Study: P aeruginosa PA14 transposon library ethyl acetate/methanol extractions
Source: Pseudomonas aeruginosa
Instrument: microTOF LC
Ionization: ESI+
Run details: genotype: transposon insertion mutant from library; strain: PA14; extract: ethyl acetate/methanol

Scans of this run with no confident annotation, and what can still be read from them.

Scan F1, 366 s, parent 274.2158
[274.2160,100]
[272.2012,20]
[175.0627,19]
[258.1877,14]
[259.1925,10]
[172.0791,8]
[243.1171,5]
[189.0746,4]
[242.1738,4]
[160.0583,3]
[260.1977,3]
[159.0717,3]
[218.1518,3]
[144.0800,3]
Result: The ion is C18H28NO+. This scan alone may not settle the call.

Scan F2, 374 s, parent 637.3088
[581.2441,100] (C29H43O8P2+ loss of C4H8)
[337.0263,80]
[393.0885,75] (C15H23O8P2+)
[525.1780,52] (C25H35O8P2+)
[582.2474,31]
[469.1099,15]
[637.3044,14] (C33H51O8P2+ precursor)
[239.0451,11]
[583.2556,11] (C29H45O8P2+ loss of C4H6)
[394.0915,9]
[141.0680,8]
[338.0360,8]
[147.1167,7] (C11H15+)
[526.1801,7]
Result: Tentative composition C33H51O8P2+. Estimated probability 0.58.
Structure candidates for C33H50O8P2 [M+H]+, most likely first: CC(C)(C)c1ccc(OP2(=O)OCC3(CO2)COP(=O)(Oc2ccc(C(C)(C)C)cc2C(C)(C)C)OC3)c(C(C)(C)C)c1, p=0.47 | not listed, p=0.53

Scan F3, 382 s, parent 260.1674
[260.1649,100] (C16H22NO2+ precursor)
[175.0620,48]
[186.0536,18]
[258.1474,10]
[176.0677,9]
[147.0691,8]
[188.0706,8] (C11H10NO2+ loss of C5H12)
[146.0604,6] (C9H8NO+)
[174.0558,5] (C10H8NO2+ loss of C6H14)
[170.0594,4]
[202.0811,4]
[229.1412,4]
[104.0755,4]
[159.0678,3]
Result: C16H22NO2+; most likely C16H21NO2 as [M+H]+. No structure assigned. Estimated probability 0.76.
Structure candidates for C16H21NO2 [M+H]+, most likely first: 2-heptyl-3-hydroxy-4(1H)-Quinolone, CCCCCCCc1nc2ccccc2c(O)c1O, p=0.37 | not listed, p=0.63

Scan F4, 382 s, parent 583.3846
[583.3788,100] (C30H56NaO9+ precursor)
[239.1597,49] (C12H24NaO3+)
[437.3220,35] (C24H46NaO5+)
[385.2149,16]
[413.2375,16]
[283.0891,9]
[175.1339,8] (C9H19O3+)
[270.1700,8]
[159.0634,7]
[300.0775,7]
[184.0769,7]
[199.0941,7]
[305.1447,7]
[364.8033,7]
Result: C30H56NaO9+; most likely C30H56O9 as [M+Na]+. No structure assigned. This scan alone may not settle the call. Estimated probability 0.89.
Structure candidates for C30H56O9 [M+Na]+, most likely first: CCCCCCCCCC(CC(=O)O)OC(=O)CC(CCCCCCCCC)OC1OC(C)C(O)C(O)C1O, p=0.40 | not listed, p=0.60

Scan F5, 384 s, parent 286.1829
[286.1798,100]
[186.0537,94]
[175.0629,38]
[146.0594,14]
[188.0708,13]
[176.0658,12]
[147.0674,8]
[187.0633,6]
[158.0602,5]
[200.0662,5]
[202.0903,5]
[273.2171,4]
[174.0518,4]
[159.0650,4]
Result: Probably not a sample metabolite as such: calcium adduct ion, CaC15H29NNa+. Estimated probability 0.79.

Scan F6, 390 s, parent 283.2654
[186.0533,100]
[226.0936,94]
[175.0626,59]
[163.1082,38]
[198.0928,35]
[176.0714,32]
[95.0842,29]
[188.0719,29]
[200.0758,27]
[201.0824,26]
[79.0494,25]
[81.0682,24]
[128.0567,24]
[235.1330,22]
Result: Tentative composition C18H35O2+. This scan alone may not settle the call. Much of the strong signal is not assigned to this ion.

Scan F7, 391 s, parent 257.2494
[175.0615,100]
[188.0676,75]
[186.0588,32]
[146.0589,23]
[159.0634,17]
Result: Tentative composition C16H33O2+. This scan alone may not settle the call. Much of the strong signal is not assigned to this ion.

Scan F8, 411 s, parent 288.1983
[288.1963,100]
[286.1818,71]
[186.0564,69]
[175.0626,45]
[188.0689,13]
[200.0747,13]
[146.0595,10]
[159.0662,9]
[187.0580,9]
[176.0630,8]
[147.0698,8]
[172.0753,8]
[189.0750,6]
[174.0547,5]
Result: Probably not a sample metabolite as such: calcium adduct ion, CaC17H30N+. Estimated probability 0.56.
